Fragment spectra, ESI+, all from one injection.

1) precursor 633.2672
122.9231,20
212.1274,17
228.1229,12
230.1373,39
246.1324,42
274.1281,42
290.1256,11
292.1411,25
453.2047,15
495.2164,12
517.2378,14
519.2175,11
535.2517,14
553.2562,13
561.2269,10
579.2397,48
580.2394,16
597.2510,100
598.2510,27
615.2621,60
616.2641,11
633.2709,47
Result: Mass differences fit 2 H2O to 597.2510, 3 H2O to 579.2397, C6H12O6 to 453.2047. No formula scored well. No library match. Eluted at 83 s.

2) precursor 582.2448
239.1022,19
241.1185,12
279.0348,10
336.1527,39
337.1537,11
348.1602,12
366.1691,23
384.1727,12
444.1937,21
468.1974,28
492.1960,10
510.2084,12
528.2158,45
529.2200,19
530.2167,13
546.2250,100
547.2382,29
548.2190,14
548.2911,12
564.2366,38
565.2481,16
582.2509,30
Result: Mass differences fit H2O to 564.2366, 2 H2O to 546.2250, 3 H2O to 528.2158. Formula candidates: C28H41NO10P+ 0.43; C33H37NNaO7+ 0.21; C35H36NO7+ 0.17. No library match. Eluted at 110 s.

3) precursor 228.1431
98.0619,9 = C5H8NO+
99.0528,21
110.0698,8 = C5H8N3+
112.0884,6
116.0667,6
123.0903,6 = C7H11N2+
124.0736,5
127.0512,10 = C5H7N2O2+
141.0632,48
141.1020,100 = C7H13N2O+ loss of C2H5N3O
142.0659,8
142.1059,7
168.0652,5
168.1112,6 = C8H14N3O+ loss of CH4N2O
169.0975,70 = C8H13N2O2+ loss of CH5N3
170.0956,10
181.0441,5
183.1186,5
197.1031,5 = C8H13N4O2+ loss of CH5N
211.1178,10 = C9H15N4O2+ loss of NH3
212.9505,5
228.1430,17 = C9H18N5O2+ (precursor)
Result: C9H18N5O2+; most likely C9H17N5O2 as [M+H]+. No structure assigned. Likely class: Carboxylic acids and derivatives. A better scan would help confirm this. Eluted at 119 s.
Structure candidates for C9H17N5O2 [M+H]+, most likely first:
- CC1NC(=O)C(CCCNC(=N)N)NC1=O (in silico) 0.12
- not listed 0.88

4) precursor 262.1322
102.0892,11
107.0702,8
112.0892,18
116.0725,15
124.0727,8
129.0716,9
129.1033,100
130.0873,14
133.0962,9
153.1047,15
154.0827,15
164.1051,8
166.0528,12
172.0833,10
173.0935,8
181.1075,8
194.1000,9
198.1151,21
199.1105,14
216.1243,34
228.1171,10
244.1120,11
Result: Mass differences fit CH2O2 + H2O to 198.1151, C6H10O4 to 116.0725. No formula scored well. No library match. Eluted at 130 s.

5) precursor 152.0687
96.0793,6 = C6H10N+ loss of C2O2
105.0476,6
106.0652,13 = C7H8N+ loss of CH2O2
107.0761,6
109.0496,5
110.0782,6
121.0825,5
123.0660,5
124.0747,6 = C7H10NO+ loss of CO
134.0607,100 = C8H8NO+ loss of H2O
134.0972,4
134.9949,7
135.0235,10
135.0637,16
135.0923,4
136.0464,7
136.0654,6
137.0538,6
146.9969,5
Result: Best ion formula, uncertain: C8H10NO2+. This ion alone may not settle the call. Eluted at 142 s.

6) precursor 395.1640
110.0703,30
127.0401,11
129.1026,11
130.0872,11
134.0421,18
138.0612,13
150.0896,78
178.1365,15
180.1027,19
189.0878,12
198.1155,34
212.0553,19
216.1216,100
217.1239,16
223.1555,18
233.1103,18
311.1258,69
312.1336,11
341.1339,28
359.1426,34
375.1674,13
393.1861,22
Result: Mass differences fit 2 H2O to 359.1426, 3 H2O to 341.1339, C6H10O5 to 233.1103. No formula scored well. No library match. Eluted at 147 s.

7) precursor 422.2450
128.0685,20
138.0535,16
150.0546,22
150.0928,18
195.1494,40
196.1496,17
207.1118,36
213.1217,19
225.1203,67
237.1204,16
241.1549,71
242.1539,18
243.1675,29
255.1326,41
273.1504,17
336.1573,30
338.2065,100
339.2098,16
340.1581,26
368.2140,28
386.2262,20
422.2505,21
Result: Mass differences fit 2 H2O to 386.2262, 3 H2O to 368.2140. No formula scored well. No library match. Eluted at 147 s.

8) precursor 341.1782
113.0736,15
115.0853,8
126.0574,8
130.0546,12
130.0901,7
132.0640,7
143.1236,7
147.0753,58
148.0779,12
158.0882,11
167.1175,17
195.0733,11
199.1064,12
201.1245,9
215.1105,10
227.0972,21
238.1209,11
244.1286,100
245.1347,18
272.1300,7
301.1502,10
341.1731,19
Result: By mass alone: 132.0640 C5H10NO3+, 115.0853 C5H11N2O+. No formula scored well. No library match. Eluted at 157 s.

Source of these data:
Study organism: Colostethus panamansis
MS platform: maXis
Study design: Bacterial isolates cultured from the skin of Panamanian rocket frogs were extracted and profiled by LC-MS/MS to map metabolites onto a 3D frog model. Isolates come from dorsal and ventral body regions of four frogs. Controls include an R2A medium blank and pure compounds.
Run details: setting: ventral skin; extract: ethyl acetate; medium: R2A broth
Project: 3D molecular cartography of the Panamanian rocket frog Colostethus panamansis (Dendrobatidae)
